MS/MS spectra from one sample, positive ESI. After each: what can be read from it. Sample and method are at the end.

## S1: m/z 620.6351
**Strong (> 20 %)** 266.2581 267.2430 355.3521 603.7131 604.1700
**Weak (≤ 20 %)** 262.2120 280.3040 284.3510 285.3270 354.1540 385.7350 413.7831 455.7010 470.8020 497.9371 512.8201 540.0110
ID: Ion formula C41H82NO2+; adduct and structure open. A better scan would help confirm this. Some main peaks are unassigned, so the spectrum may be mixed. Eluted at 2020 s.

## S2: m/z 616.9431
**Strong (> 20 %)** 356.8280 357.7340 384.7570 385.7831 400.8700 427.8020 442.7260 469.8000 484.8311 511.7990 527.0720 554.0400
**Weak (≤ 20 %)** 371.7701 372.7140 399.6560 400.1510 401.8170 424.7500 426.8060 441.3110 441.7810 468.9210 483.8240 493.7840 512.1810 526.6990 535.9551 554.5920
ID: Likely inorganic or metal-containing ion. Estimated probability 0.65. Eluted at 2020 s.

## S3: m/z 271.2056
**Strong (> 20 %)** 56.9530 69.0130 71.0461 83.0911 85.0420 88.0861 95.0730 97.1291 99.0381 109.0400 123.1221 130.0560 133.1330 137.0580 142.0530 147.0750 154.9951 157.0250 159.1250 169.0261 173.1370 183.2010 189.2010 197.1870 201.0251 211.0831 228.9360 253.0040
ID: Unknown. Eluted at 2020 s.

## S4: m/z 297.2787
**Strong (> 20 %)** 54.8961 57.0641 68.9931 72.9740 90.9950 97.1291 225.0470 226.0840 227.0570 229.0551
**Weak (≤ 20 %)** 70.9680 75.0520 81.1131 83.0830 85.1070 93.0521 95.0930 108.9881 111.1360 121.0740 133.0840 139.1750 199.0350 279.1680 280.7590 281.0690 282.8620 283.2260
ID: Ion formula probably C19H37O2+. Some main peaks are unassigned, so the spectrum may be mixed. Eluted at 2020 s.

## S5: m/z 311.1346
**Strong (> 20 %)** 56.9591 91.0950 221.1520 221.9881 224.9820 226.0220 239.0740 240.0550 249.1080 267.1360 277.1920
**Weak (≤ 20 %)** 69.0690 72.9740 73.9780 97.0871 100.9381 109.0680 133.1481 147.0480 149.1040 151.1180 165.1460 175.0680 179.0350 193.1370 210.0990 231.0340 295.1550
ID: Likely siloxane background ion. A better scan would help confirm this. Estimated probability 0.93. Eluted at 2020 s.

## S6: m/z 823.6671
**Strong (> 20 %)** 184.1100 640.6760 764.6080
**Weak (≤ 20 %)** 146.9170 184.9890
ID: Ion formula probably C46H93N2NaO6P+. A better scan would help confirm this. Estimated probability 0.73. Eluted at 2020 s.
Fragment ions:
m/z 640.6760 C45H86N+

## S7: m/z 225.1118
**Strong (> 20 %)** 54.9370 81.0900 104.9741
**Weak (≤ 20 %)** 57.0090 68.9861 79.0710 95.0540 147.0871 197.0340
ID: Ion formula probably C12H17O4+. A better scan would help confirm this. Eluted at 2021 s.

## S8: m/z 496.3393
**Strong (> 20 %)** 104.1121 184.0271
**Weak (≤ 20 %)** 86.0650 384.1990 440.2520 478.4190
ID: Ion formula probably C24H51NO7P+. Eluted at 2021 s.

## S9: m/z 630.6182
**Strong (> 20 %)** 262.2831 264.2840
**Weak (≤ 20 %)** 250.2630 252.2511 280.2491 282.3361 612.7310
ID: Ion formula C42H80NO2+; adduct and structure open. A better scan would help confirm this. Some main peaks are unassigned, so the spectrum may be mixed. Eluted at 2021 s.

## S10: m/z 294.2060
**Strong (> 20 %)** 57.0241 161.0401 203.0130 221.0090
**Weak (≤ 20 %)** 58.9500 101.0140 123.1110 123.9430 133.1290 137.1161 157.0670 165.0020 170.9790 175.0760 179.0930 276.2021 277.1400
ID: Ion formula probably C17H28NO3+. A better scan would help confirm this. Some main peaks are unassigned, so the spectrum may be mixed. Eluted at 2021 s.

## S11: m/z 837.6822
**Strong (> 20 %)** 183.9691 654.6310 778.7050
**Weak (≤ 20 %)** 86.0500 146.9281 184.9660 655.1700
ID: Ion formula C47H95N2NaO6P+; adduct and structure open. A better scan would help confirm this. Eluted at 2022 s.

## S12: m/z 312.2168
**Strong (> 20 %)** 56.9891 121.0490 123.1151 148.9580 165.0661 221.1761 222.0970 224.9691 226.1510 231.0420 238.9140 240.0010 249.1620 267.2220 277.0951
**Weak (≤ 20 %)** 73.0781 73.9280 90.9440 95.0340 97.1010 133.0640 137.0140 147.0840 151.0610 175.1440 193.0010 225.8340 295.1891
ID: Ion formula probably C17H30NO4+. Some main peaks are unassigned, so the spectrum may be mixed. Eluted at 2022 s.

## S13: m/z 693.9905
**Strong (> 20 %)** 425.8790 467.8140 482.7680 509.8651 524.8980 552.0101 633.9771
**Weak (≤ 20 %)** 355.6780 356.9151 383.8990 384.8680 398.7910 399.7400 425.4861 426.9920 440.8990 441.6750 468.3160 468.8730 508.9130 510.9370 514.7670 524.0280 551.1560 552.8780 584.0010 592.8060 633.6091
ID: Likely inorganic or metal-containing ion. Estimated probability 0.65. Eluted at 2022 s.

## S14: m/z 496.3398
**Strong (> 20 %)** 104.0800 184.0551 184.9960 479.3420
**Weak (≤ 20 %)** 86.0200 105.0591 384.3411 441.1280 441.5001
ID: Ion formula probably C24H51NO7P+. A better scan would help confirm this. Some main peaks are unassigned, so the spectrum may be mixed. Eluted at 2022 s.

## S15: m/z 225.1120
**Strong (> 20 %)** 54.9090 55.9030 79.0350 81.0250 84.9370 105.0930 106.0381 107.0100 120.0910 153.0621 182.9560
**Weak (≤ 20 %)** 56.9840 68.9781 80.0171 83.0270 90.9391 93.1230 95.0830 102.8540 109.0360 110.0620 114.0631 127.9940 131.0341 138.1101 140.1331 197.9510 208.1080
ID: Ion formula C12H17O4+; adduct and structure open. A better scan would help confirm this. Some main peaks are unassigned, so the spectrum may be mixed. Eluted at 2022 s.

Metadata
Organism or sample type: Homo sapiens
Instrument: Orbitrap Eclipse
Material: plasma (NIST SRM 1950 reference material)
Method: MS/MS in quadrupole linear ion trap
Title: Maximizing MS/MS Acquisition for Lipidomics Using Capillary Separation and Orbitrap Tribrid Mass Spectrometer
